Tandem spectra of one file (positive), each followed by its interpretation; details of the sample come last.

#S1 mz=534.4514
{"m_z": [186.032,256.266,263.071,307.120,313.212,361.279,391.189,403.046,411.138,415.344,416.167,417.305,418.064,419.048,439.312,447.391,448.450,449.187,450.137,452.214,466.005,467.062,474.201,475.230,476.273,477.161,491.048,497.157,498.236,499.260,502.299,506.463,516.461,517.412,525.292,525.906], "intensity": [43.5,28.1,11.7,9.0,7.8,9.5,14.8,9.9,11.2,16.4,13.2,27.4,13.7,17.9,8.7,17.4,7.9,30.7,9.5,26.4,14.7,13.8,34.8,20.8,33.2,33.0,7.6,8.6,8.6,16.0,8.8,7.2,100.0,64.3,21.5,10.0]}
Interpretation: Tentative composition C33H60NO4+. A better scan would help confirm this. Observed at 1967 s.

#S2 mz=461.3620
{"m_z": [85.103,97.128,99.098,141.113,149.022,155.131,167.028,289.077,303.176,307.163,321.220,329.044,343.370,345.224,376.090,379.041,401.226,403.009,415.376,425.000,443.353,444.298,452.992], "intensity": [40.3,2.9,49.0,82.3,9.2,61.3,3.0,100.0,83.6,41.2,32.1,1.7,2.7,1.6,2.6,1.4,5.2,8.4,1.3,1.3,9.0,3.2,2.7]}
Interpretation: Tentative composition C29H49O4+. Another ion of the same compound would help confirm this. Some main peaks are unassigned, so the spectrum may be mixed. Observed at 1970 s.

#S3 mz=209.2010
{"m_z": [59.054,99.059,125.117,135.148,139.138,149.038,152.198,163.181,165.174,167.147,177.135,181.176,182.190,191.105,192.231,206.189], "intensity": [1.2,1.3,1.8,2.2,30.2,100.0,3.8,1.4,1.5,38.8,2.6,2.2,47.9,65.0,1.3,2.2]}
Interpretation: The ion is C13H25N2+. A better scan would help confirm this. Some main peaks are unassigned, so the spectrum may be mixed. Observed at 1976 s.

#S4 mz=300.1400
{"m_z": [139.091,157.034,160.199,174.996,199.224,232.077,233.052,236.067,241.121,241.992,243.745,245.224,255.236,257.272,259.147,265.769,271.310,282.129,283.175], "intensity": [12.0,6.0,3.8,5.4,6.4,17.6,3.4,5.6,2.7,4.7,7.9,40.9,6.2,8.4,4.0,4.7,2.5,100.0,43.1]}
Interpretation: Neutral losses: H2O to 282.129, C5H8 to 232.077. Observed at 1977 s.

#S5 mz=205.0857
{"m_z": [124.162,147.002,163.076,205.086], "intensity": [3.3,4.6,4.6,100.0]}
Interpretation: Tentative composition C12H13O3+. Observed at 1978 s.

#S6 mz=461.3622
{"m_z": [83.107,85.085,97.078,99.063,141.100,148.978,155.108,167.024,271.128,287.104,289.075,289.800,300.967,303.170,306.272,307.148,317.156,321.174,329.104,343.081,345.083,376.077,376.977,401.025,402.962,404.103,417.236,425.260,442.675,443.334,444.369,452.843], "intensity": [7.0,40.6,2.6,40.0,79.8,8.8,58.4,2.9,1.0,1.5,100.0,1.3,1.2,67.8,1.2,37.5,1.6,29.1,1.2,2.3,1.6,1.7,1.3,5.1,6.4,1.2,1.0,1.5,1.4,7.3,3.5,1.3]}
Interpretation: Tentative composition C29H49O4+. Another ion of the same compound would help confirm this. Some main peaks are unassigned, so the spectrum may be mixed. Observed at 1979 s.

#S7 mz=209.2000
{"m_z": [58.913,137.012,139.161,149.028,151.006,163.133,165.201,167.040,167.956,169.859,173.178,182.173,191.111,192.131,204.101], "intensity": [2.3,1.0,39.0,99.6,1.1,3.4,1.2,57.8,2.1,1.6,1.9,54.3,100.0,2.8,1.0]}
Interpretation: Tentative composition C13H25N2+. A better scan would help confirm this. Some main peaks are unassigned, so the spectrum may be mixed. Observed at 1987 s.

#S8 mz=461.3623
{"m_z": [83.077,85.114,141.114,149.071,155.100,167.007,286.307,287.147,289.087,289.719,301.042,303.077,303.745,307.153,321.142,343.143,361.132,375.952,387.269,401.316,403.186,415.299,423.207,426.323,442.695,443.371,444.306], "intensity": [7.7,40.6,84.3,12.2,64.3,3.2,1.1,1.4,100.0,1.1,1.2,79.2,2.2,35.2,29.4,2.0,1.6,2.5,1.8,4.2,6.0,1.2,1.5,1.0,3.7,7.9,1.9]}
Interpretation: Tentative composition C29H49O4+. Another ion of the same compound would help confirm this. Some main peaks are unassigned, so the spectrum may be mixed. Observed at 1990 s.

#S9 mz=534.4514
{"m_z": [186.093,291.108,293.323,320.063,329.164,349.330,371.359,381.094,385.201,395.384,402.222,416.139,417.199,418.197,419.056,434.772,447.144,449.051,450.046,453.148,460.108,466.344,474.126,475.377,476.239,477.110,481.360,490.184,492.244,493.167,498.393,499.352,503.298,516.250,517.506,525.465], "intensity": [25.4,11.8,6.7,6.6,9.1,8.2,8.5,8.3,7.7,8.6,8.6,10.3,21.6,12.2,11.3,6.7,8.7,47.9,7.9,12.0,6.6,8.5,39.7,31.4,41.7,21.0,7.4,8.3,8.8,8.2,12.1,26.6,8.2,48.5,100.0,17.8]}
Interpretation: Tentative composition C33H60NO4+. A better scan would help confirm this. Observed at 1995 s.

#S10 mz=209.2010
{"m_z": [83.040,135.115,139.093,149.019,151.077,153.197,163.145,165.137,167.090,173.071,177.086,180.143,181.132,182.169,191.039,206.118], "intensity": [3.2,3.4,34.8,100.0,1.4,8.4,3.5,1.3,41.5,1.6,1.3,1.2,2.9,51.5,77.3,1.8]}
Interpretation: Reads as siloxane background ion. A better scan would help confirm this. Observed at 1998 s.

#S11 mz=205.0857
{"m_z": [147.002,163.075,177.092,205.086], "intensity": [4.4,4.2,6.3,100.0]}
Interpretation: Ion C12H13O3+, likely [M+H]+ of C12H12O3; structure open. Observed at 2000 s.
Assigned peaks: 205.086 = C12H13O3+ (precursor) | 177.092 = C11H13O2+ (loss of CO) | 163.075 = C10H11O2+ (loss of C2H2O)
Candidates, with the chance of each: 15% 7,8-dihydroxy-3,5,7-trimethyl-8H-isochromen-6-one, CC1=CC2=C(C)C(=O)C(C)(O)C(O)C2=CO1 as [M+H-H2O]+ | 9% 7-propan-2-ylchromene-2,4-dione, CC(C)c1ccc2c(c1)OC(=O)CC2=O as [M+H]+ | 4% 1-(5-methoxy-2-methyl-1-benzofuran-7-yl)ethanone, COc1cc(C(C)=O)c2oc(C)cc2c1 as [M+H]+ | 72% other

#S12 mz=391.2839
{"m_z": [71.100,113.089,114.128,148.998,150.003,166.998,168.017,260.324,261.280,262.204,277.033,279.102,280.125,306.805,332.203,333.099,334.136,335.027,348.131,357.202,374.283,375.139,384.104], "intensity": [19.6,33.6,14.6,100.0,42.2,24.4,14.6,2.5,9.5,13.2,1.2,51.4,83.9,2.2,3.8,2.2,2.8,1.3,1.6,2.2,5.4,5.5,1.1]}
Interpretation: Tentative composition C24H39O4+. A better scan would help confirm this. Some main peaks are unassigned, so the spectrum may be mixed. Observed at 2005 s.

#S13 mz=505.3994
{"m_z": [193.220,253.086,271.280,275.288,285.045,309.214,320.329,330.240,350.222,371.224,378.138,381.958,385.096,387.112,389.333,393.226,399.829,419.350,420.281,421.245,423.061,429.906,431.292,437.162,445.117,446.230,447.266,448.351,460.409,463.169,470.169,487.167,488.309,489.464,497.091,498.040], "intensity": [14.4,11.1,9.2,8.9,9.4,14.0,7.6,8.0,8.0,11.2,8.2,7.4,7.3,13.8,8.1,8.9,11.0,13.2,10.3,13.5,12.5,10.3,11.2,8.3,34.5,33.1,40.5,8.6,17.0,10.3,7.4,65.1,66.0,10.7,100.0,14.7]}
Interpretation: Tentative composition C30H53N2O4+. A better scan would help confirm this. Some main peaks are unassigned, so the spectrum may be mixed. Observed at 2007 s.

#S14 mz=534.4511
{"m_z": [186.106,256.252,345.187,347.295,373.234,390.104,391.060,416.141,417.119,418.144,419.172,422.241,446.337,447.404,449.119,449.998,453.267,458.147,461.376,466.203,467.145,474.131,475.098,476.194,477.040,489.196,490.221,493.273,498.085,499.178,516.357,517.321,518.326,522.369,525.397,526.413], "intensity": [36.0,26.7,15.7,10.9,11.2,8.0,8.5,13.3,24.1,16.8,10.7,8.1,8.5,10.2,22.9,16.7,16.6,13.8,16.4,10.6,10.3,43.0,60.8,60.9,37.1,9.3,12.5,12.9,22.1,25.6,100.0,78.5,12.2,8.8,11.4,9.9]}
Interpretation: Tentative composition C33H60NO4+. A better scan would help confirm this. Observed at 2009 s.

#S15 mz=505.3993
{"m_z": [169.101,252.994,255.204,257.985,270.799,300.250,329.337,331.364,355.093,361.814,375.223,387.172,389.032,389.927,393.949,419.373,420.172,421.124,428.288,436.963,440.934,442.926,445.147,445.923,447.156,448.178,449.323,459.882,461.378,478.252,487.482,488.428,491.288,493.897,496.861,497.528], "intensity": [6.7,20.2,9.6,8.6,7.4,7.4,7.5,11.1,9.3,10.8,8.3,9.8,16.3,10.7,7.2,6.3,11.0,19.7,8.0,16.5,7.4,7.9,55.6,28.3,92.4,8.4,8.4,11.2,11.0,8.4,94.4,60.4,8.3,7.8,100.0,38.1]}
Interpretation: Tentative composition C30H53N2O4+. A better scan would help confirm this. Some main peaks are unassigned, so the spectrum may be mixed. Observed at 2017 s.

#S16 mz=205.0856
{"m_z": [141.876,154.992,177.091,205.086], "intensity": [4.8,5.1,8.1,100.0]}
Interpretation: Tentative composition C12H13O3+. Observed at 2020 s.

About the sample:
Source: Homo sapiens
Mass spectrometer: LTQ Velos ETD
Material: cerebrospinal fluid
Clinical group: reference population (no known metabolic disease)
Method: lipidomics LC-MS/MS positive mode
Dataset: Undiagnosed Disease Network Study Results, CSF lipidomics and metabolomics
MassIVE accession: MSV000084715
